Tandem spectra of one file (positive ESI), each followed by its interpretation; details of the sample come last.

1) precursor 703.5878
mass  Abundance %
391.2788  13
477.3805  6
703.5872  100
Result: Ion formula probably C42H80NaO6+. This scan alone may not settle the call. tR 655 s.

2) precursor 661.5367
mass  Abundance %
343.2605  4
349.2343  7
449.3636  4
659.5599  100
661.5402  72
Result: Composition C39H74NaO6+; not identified further. This scan alone may not settle the call. tR 538 s.

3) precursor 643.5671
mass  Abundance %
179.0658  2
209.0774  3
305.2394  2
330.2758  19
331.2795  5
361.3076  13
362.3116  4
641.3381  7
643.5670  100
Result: Ion formula probably C42H75O4+. tR 661 s.

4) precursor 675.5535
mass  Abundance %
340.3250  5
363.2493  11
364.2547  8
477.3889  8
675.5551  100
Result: C40H76NaO6+; most likely C40H76O6 as [M+Na]+. No structure assigned. tR 591 s.
Peaks:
  m/z 363.2493 C20H36NaO4+
  m/z 477.3889 C28H54NaO4+
  m/z 675.5551 precursor

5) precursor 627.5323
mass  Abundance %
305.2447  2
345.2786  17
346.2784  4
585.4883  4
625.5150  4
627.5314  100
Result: C39H72NaO4+; most likely C39H72O4 as [M+Na]+. No structure assigned. tR 576 s.
Candidates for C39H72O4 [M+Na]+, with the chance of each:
  2-[(Z)-octadec-9-enoyl]oxypropyl (Z)-octadec-9-enoate, CCCCCCCCC=CCCCCCCCC(=O)OCC(C)OC(=O)CCCCCCCC=CCCCCCCCC (13%)
  10-[(Z)-octadec-9-enoyl]oxyhenicos-11-enoic acid, CCCCCCCCC=CCCCCCCCC(=O)OC(C=CCCCCCCCCC)CCCCCCCCC(=O)O (3%)
  not listed (84%)
Peaks:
  m/z 305.2447 C18H34NaO2+
  m/z 345.2786 C23H37O2+
  m/z 627.5314 precursor

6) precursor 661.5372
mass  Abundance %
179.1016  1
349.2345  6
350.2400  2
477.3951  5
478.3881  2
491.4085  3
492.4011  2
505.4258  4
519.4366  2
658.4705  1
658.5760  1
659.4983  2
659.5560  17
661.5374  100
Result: Composition C39H74NaO6+; not identified further. This scan alone may not settle the call. tR 532 s.

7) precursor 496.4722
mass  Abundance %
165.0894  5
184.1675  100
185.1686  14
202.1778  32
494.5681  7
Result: Ion formula probably C31H62NO3+. This scan alone may not settle the call. Some main peaks are unassigned, so the spectrum may be mixed. tR 442 s.

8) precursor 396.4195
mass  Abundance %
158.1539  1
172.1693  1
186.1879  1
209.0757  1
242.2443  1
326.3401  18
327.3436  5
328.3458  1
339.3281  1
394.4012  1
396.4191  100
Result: C26H54NO+; most likely C26H53NO as [M+H]+. No structure assigned. Likely class: Fatty Acyls. tR 427 s.
Candidates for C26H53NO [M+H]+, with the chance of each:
  amylamine-C21:0, CCCCCCCCCCCCCCCCCCCCC(=O)NCCCCC (12%)
  CCCCCCCCCCCCCCCCCCCCC(=O)NCCC(C)C (in silico) (6%)
  not listed (82%)
Peaks:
  m/z 158.1539 C9H20NO+
  m/z 172.1693 C10H22NO+
  m/z 326.3401 C21H44NO+
  m/z 396.4191 precursor

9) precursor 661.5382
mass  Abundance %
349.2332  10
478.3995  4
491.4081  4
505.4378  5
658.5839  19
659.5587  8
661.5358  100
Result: Ion formula probably C39H74NaO6+. tR 529 s.

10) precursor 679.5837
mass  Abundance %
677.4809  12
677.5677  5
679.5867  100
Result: Ion formula probably C42H79O6+. This ion alone may not settle the call. tR 586 s.

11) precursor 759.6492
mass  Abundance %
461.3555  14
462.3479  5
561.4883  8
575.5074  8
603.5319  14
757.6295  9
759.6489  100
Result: Ion formula probably C46H88NaO6+. This scan alone may not settle the call. tR 496 s.

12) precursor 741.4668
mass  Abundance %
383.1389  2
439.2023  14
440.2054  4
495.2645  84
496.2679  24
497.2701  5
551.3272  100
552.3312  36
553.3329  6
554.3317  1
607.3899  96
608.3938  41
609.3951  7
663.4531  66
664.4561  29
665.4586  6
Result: Formula candidates: C40H66N2NaO9+ (100% of fragment height). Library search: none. tR 466 s.

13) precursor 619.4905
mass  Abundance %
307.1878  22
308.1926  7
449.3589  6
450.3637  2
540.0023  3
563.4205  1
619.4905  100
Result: C36H68NaO6+; most likely C36H68O6 as [M+Na]+. No structure assigned. This scan alone may not settle the call. tR 509 s.
Peaks:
  m/z 307.1878 C16H28NaO4+
  m/z 449.3589 C26H50NaO4+
  m/z 619.4905 precursor

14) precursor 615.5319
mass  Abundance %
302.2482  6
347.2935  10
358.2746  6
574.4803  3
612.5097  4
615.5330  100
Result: Ion formula probably C38H72NaO4+. This ion alone may not settle the call. tR 593 s.

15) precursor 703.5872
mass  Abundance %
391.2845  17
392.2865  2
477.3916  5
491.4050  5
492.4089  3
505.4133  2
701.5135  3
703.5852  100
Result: Ion formula probably C42H80NaO6+. This scan alone may not settle the call. tR 657 s.

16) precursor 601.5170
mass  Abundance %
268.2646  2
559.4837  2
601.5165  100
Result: Composition C37H70NaO4+; not identified further. This ion alone may not settle the call. tR 570 s.

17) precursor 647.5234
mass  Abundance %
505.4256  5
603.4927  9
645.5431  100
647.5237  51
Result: Composition C38H72NaO6+; not identified further. This scan alone may not settle the call. Some main peaks are unassigned, so the spectrum may be mixed. tR 515 s.

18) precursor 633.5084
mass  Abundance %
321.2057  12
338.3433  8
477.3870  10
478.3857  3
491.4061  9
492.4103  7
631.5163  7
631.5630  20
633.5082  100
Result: Ion formula probably C37H70NaO6+. This scan alone may not settle the call. tR 494 s.

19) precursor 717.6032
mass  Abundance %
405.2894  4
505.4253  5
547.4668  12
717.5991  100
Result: Ion formula probably C43H82NaO6+. tR 654 s.
Peaks:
  m/z 505.4253 C32H57O4+
  m/z 547.4668 C33H64NaO4+
  m/z 717.5991 precursor

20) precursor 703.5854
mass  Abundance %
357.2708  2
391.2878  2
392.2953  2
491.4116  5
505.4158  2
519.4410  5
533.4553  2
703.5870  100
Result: Ion formula probably C42H80NaO6+. This scan alone may not settle the call. tR 610 s.

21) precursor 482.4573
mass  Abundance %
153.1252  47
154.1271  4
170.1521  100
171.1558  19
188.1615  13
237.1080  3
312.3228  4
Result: Ion formula probably C30H60NO3+. This scan alone may not settle the call. Some main peaks are unassigned, so the spectrum may be mixed. tR 441 s.

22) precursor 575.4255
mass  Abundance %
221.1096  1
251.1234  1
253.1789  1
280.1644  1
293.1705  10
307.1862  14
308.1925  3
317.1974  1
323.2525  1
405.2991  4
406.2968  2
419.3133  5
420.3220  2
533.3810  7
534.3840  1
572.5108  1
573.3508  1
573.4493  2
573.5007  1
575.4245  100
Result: Ion formula probably C33H60NaO6+. tR 433 s.
Peaks:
  m/z 253.1789 C15H25O3+
  m/z 293.1705 C15H26NaO4+
  m/z 307.1862 C16H28NaO4+
  m/z 405.2991 C25H41O4+
  m/z 533.3810 C30H54NaO6+
  m/z 575.4245 precursor

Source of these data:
MS platform: maXis
Study design: Synthetic mixtures of acyl esters were made by esterification with fatty acids of different chain lengths and analysed by LC-MS/MS to create reference MS/MS spectra. These spectra support reverse metabolomics searches of public data. No biological comparison is designed.
Method: LC-MS/MS, maXis Q-ToF, positive mode
Run type: standard
Material: synthetic acyl ester mixture with fatty acid C20:0
Dataset: Synthetic mixtures of acyl esters
Keywords: acyl esters, lipid
